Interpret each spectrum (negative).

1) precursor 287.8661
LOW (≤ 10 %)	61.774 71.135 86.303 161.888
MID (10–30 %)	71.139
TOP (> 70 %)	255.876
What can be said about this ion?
Reads as inorganic or metal-containing ion. A better scan would help confirm this. RT 27.8 min. Energy setting: 21.5.

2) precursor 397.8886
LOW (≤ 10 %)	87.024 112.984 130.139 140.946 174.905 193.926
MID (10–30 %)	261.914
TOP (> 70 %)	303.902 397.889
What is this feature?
Reads as inorganic or metal-containing ion. RT 27.8 min. Energy setting: 21.5.

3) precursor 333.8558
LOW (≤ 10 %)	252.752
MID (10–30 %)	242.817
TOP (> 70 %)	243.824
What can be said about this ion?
Reads as inorganic or metal-containing ion. RT 27.8 min. Energy setting: 21.5.

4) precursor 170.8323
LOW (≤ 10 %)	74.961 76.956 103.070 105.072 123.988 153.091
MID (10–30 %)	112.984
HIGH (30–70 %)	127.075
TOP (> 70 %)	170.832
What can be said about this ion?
Reads as inorganic or metal-containing ion. The spectrum may be mixed. RT 27.8 min. Energy setting: 21.5.

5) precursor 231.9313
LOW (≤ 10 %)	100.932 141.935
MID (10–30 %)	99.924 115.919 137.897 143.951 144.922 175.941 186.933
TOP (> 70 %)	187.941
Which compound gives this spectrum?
Reads as inorganic or metal-containing ion. RT 27.8 min. Energy setting: 21.5.

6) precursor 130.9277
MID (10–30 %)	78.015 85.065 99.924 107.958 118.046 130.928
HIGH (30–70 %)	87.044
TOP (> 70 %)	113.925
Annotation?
Reads as inorganic or metal-containing ion. The spectrum may be mixed. RT 27.8 min. Energy setting: 21.5.

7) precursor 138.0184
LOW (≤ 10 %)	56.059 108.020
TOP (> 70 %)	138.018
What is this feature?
Reads as inorganic or metal-containing ion. A better scan would help confirm this. RT 27.9 min. Energy setting: 21.5.

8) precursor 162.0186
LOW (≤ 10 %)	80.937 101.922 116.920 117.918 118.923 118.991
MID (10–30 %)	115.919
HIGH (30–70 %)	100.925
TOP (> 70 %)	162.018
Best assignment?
Reads as inorganic or metal-containing ion. RT 27.8 min. Energy setting: 21.5.

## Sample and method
Sample origin: Solanum lycopersicum
MS platform: Thermo Q Exactive Plus Orbitrap
Run details: treatment: control (no waterlogging); strain: Moneymaker; material: roots; extract: isopropanol/chloroform/methanol lipid extraction; method: C30 reversed phase, negative mode; chromatography: Reversed phase; Thermo Accucore C30 (150 x 2.1mm,2.6um)
Dataset: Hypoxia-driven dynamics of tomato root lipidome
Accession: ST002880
